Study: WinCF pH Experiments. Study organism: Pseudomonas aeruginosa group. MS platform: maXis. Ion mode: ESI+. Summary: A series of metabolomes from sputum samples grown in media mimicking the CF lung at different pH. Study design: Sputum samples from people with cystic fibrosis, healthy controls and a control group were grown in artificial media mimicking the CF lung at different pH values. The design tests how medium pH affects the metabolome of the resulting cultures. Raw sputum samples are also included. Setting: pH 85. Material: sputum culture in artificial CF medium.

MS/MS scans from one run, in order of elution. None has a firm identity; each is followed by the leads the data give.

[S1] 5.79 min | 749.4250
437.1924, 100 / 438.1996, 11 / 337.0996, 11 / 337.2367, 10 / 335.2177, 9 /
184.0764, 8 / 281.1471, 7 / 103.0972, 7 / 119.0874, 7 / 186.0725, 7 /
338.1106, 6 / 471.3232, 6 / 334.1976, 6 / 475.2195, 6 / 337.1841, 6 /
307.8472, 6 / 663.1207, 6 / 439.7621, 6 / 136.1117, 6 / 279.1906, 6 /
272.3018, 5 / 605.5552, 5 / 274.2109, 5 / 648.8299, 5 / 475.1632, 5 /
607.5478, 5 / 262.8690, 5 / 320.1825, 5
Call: Small ions: 136.1117 C9H14N+, 103.0972 C3H11N4+.

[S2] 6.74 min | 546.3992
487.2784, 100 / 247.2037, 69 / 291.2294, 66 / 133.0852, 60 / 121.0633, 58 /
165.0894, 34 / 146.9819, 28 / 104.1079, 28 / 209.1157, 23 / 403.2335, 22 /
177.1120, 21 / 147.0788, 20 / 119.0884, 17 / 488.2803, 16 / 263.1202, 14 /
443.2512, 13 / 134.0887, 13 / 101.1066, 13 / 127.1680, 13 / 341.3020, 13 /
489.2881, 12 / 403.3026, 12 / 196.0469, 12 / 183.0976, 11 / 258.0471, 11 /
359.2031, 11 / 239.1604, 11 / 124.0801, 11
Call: The ion is C29H56NO8+. This scan alone may not settle the call.

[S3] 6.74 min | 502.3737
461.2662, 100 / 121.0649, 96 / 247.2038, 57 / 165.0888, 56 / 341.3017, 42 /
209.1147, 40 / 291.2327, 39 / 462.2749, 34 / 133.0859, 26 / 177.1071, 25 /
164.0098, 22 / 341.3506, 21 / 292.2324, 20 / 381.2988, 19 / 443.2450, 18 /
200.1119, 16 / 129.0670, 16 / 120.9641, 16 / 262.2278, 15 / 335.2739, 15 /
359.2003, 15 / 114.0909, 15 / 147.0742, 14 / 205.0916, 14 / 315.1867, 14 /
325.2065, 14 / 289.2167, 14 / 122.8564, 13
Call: Best ion formula, uncertain: C27H52NO7+. Much of the strong signal is not assigned to this ion.

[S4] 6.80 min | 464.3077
294.3147, 100 / 464.3047, 76 [precursor] / 337.1606, 51 / 133.0846, 47 / 295.3133, 39 /
171.0636, 33 [C6H9N3O3+•] / 306.2657, 32 [C17H32N5+ (loss of C3H10O7)] / 126.0876, 30 / 424.2103, 29 / 290.2521, 28 /
279.2370, 28 [C12H31N4O3+ (loss of C8H11NO4)] / 151.0995, 27 [C9H13NO+•] / 324.3181, 26 / 254.1756, 26 [C14H24NO3+] / 326.2397, 26 [C12H32N5O5+ (loss of C8H10O2)] /
312.3206, 26 / 78.9322, 25 / 96.0546, 25 [C4H6N3+] / 262.2954, 25 / 140.0685, 25 [C5H8N4O+•] /
226.0944, 24 / 332.2452, 24 [C18H30N5O+ (loss of C2H12O6)] / 123.1166, 23 [C9H15+] / 128.0707, 23 [C6H10NO2+] / 134.0923, 23 [C4H12N3O2+] /
143.0437, 23 / 379.2662, 23 / 271.0402, 22
Call: Best ion formula, uncertain: C20H42N5O7+.
Structure candidates for C20H41N5O7 [M+H]+, most likely first: gentamycin C2, CNC1C(O)C(OC2C(N)CC(N)C(OC3OC(C(C)N)CCC3N)C2O)OCC1(C)O, p=46%; something else, p=54%

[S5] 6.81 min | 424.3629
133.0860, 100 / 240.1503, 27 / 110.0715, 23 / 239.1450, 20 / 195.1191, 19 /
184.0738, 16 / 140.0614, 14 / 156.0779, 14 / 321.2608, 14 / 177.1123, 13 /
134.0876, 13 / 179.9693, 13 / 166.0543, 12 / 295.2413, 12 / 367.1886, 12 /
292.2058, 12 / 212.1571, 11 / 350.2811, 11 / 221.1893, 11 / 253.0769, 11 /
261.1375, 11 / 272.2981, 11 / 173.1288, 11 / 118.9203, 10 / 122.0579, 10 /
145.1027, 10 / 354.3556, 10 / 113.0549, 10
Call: Tentatively Laureth-5, CCCCCCCCCCCCOCCOCCOCCOCCOCCO or a related isomer (C22H46O6, [M+NH4]+).

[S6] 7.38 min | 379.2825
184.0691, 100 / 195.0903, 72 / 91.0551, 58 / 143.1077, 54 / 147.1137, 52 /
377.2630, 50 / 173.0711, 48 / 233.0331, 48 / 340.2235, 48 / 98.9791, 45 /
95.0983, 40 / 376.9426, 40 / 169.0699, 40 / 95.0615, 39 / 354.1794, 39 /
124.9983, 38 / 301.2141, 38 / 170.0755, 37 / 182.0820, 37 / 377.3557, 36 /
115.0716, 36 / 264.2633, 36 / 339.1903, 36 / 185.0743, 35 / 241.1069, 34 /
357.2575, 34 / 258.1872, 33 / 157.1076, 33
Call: Small ions: 157.1076 C6H13N4O+, 91.0551 C7H7+. Possible markers: 91.0551 (benzyl or tropylium).

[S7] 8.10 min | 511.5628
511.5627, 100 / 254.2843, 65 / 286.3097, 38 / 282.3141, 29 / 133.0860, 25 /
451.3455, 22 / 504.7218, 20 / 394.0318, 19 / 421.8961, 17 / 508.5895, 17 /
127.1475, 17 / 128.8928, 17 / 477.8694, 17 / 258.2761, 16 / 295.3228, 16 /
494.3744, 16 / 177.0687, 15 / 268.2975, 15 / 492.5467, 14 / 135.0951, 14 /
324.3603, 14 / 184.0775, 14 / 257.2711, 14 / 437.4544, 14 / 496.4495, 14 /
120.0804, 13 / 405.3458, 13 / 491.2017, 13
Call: Small ions: 127.1475 C9H19+, 120.0804 C8H10N+. Possible markers: 120.0804 (phenylalanine immonium).

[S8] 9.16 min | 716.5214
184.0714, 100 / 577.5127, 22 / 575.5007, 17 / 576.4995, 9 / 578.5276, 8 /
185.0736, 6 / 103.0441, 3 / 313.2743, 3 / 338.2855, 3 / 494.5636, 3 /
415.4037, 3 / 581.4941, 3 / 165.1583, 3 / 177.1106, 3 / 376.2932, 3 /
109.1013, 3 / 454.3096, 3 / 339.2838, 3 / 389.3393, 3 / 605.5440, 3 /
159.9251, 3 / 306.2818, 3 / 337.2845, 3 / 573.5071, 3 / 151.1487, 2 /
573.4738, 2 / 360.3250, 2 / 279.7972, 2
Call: The ion is C39H75NO8P+.

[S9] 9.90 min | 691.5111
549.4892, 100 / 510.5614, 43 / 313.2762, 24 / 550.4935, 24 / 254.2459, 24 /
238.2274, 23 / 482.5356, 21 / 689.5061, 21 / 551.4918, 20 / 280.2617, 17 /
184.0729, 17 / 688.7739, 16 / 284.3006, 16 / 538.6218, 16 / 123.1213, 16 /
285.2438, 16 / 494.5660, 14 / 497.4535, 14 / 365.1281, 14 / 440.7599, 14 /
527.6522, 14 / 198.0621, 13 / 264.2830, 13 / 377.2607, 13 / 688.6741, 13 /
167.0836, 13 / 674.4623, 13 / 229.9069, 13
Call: Best ion formula, uncertain: C39H72NaO8+. The call may need more than this one scan.

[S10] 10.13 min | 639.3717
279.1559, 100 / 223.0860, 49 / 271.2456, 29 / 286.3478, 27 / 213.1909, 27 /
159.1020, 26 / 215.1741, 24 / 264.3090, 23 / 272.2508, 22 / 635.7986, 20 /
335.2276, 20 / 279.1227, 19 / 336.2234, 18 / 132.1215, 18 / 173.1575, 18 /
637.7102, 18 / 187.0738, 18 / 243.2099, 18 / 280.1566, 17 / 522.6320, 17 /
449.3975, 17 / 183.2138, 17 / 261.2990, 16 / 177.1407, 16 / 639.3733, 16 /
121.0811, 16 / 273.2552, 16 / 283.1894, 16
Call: Small ions: 159.1020 C8H15O3+.

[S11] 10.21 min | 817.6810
184.0723, 100 [C5H15NO4P+] / 510.5556, 10 / 494.5632, 10 [C34H72N+] / 538.5903, 9 [C36H76NO+] / 438.5067, 8 /
814.8204, 7 / 185.0793, 7 / 125.0005, 6 [C2H6O4P+] / 539.5942, 6 / 321.9529, 6 /
817.6840, 6 [precursor] / 815.8259, 6 / 138.1049, 5 / 792.2794, 5 / 223.2403, 5 [C16H31+] /
146.0287, 4 / 440.2794, 4 / 306.2834, 4 / 166.9010, 4 / 264.2679, 4 [C18H34N+] /
211.0876, 4 / 230.0754, 4 / 703.5228, 4 / 133.0884, 4 / 221.1217, 4 /
166.1801, 4 / 511.5795, 4 / 725.5470, 4
Call: Best ion formula, uncertain: C46H94N2O7P+.

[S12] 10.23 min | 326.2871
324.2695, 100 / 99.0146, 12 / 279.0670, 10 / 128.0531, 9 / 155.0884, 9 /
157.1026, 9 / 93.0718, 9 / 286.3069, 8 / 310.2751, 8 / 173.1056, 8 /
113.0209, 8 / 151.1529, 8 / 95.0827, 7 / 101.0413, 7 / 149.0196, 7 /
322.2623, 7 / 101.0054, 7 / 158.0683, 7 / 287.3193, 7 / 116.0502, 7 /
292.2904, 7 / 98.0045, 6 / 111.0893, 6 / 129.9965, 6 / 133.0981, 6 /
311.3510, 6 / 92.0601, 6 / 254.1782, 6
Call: Small ions: 116.0502 C8H6N+.

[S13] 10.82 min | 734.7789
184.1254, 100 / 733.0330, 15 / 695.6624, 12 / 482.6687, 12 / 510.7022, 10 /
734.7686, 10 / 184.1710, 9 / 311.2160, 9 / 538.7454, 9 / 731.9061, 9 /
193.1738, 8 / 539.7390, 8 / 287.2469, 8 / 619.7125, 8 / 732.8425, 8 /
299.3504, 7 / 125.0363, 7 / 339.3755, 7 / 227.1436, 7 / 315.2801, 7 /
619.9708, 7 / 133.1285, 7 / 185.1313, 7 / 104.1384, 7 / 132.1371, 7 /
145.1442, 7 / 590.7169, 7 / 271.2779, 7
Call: Small ions: 145.1442 C6H17N4+, 132.1371 C7H18NO+.

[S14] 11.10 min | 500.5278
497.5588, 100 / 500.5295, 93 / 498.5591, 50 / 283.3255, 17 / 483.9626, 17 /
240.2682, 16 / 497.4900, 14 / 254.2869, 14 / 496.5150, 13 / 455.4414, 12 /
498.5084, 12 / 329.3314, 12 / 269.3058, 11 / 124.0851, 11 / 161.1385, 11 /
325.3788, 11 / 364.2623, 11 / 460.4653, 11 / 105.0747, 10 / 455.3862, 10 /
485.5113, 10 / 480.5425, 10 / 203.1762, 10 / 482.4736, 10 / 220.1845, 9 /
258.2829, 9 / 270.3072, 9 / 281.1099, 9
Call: Small ions: 161.1385 C6H17N4O+.

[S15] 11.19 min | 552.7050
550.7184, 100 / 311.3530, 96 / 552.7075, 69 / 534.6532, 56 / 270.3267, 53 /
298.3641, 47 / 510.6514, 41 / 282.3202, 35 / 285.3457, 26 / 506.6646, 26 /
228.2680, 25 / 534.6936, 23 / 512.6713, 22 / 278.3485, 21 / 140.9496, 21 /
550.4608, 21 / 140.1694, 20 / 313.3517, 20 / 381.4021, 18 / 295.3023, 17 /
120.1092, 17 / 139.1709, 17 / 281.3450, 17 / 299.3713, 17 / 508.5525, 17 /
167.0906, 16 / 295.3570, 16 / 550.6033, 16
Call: Mass differences fit H2O to 534.6936, C2H6O to 506.6646.
